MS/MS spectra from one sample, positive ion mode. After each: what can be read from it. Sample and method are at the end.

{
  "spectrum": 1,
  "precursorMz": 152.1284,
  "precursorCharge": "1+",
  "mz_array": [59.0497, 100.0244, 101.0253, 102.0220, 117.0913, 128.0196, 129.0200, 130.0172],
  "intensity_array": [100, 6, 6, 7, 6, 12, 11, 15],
  "annotation": ["C3H7O+ (loss of C3H11NO2)", "", "", "", "C6H13O2+ (loss of H2O + NH3)", "", "", ""]
}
Likely formula C6H14O3 ([M+NH4]+, ion C6H18NO3+). (p = 0.87). RT = 0.6 min.
Chance of each structure for C6H14O3 [M+NH4]+: 2-(2-Ethoxyethoxy)ethanol, CCOCCOCCO 0.28; Diglyme, COCCOCCOC 0.05; other 0.67

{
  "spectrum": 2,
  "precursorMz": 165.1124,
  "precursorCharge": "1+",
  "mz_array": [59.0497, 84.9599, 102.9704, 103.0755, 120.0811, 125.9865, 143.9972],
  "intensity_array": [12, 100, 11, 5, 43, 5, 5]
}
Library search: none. No formula scored well. Low-mass fragments fit 120.0811 C8H10N+, 59.0497 C3H7O+. Possible markers: 120.0811 (phenylalanine immonium). RT = 0.7 min

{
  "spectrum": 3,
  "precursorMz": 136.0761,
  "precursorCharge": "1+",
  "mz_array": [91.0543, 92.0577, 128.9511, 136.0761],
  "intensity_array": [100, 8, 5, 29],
  "annotation": ["C7H7+ (loss of CH3NO)", "", "", "precursor"]
}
Composition C8H10NO+; not identified further. This scan alone may not settle the call. (p = 0.94). RT = 1.9 min

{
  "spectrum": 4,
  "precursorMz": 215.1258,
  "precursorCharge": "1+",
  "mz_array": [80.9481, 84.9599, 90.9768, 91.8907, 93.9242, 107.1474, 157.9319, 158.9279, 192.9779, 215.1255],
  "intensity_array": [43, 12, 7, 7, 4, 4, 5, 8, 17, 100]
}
Composition C9H20NaO4+; not identified further. Another ion of the same compound would help confirm this. RT = 2.2 min

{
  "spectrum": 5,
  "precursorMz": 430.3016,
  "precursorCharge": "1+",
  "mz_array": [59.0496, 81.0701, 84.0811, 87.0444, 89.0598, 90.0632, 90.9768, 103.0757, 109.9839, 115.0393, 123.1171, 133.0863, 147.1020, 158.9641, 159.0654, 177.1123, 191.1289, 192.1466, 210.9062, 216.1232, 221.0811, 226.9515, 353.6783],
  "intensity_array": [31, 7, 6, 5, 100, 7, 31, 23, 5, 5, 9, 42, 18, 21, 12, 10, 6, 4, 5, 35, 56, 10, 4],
  "annotation": ["C3H7O+", "C6H9+", "", "C4H7O2+", "C4H9O2+", "", "", "C5H11O2+", "", "C5H7O3+", "C9H15+", "C6H13O3+", "C7H15O3+", "", "C7H11O4+", "C8H17O4+", "C9H19O4+", "", "", "C10H18NO4+", "", "", ""]
}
Ion formula probably C19H44NO9+. Likely class: Organooxygen compounds. (p = 0.81). RT = 2.9 min

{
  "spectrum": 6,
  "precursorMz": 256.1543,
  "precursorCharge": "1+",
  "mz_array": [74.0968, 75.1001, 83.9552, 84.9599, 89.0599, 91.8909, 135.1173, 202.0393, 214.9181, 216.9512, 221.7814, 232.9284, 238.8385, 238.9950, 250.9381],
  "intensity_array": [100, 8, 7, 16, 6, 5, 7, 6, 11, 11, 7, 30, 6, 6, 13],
  "annotation": ["", "", "", "", "C4H9O2+ (loss of C9H13NO2)", "", "C10H15+ (loss of C3H7NO4)", "", "", "", "", "", "", "", ""]
}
Ion formula probably C13H22NO4+. The call may need more than this one scan. (p = 0.53). RT = 3.2 min

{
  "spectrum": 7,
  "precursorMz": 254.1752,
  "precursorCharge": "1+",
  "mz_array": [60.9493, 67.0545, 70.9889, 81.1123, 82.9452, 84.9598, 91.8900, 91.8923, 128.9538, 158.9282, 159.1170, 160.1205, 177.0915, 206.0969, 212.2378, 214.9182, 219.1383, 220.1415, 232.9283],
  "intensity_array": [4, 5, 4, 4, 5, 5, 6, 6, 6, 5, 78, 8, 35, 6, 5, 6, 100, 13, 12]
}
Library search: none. Ranked ion formulas (unconfirmed): C14H24NO3+ (42% of fragment height). If right, neutral C14H23NO3, [M+H]+. Under C14H24NO3+: fragment formulas: 219.1383 C14H19O2+, 177.0915 C11H13O2+, 159.1170 C12H15+, 67.0545 C5H7+. Losses from the precursor: H2O + NH3 to 219.1383. RT = 4.0 min

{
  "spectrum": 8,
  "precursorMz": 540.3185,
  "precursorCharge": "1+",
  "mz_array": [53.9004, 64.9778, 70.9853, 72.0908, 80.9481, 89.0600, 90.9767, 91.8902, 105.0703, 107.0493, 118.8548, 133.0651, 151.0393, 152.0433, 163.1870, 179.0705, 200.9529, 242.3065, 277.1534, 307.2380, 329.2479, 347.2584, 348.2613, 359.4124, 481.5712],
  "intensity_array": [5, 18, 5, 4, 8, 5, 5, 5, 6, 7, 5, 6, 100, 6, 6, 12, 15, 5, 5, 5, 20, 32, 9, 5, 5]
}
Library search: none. No formula scored well. Low-mass fragments fit 107.0493 C7H7O+, 105.0703 C8H9+, 89.0600 C4H9O2+. RT = 5.8 min

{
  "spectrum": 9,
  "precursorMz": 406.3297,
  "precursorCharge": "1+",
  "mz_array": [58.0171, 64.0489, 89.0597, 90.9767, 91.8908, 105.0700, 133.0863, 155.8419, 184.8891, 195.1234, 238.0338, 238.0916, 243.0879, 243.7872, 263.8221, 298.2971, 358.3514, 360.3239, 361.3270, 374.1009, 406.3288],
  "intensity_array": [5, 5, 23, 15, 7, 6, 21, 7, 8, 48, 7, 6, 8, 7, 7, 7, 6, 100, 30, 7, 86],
  "annotation": ["", "", "", "", "", "C8H9+", "", "", "", "", "", "", "", "", "", "", "", "C22H43NNaO+ (loss of CH2O2)", "", "", "precursor"]
}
Likely formula C23H45NO3 ([M+Na]+, ion C23H45NNaO3+). Another ion of the same compound would help confirm this. (p = 0.89). RT = 7.0 min

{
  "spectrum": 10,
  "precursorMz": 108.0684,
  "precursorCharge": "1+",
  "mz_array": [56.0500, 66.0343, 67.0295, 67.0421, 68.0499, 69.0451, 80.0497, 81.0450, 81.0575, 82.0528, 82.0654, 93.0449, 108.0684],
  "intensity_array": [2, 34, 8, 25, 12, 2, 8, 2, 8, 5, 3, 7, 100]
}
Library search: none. No formula scored well. Losses from the precursor: HCN to 81.0575. Low-mass fragments fit 93.0449 C5H5N2+, 80.0497 C5H6N+, 69.0451 C3H5N2+, 68.0499 C4H6N+, 67.0295 C3H3N2+, 66.0343 C4H4N+. RT = 7.5 min

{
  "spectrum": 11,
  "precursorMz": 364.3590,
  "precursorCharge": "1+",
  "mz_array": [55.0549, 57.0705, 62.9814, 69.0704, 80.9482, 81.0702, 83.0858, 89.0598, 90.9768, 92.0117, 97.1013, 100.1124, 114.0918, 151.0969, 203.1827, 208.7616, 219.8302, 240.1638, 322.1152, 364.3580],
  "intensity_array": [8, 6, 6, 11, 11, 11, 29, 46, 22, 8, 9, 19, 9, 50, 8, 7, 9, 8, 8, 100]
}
Composition C24H46NO+; not identified further. This scan alone may not settle the call. RT = 7.5 min

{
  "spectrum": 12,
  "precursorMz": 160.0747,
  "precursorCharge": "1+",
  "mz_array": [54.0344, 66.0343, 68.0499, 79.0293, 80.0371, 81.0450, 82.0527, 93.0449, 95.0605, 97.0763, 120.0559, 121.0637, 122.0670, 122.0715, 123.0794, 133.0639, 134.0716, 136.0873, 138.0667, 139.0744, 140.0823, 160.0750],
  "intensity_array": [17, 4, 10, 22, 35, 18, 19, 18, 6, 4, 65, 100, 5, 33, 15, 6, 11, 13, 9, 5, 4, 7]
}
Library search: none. No formula scored well. Low-mass fragments fit 120.0559 C6H6N3+, 93.0449 C5H5N2+, 68.0499 C4H6N+, 54.0344 C3H4N+. RT = 7.8 min

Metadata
Species: Homo sapiens
Mass spectrometer: Q Exactive
Sample: material: serum
Study: U19 T1000 Serum Untargeted Metabolomics
Accession: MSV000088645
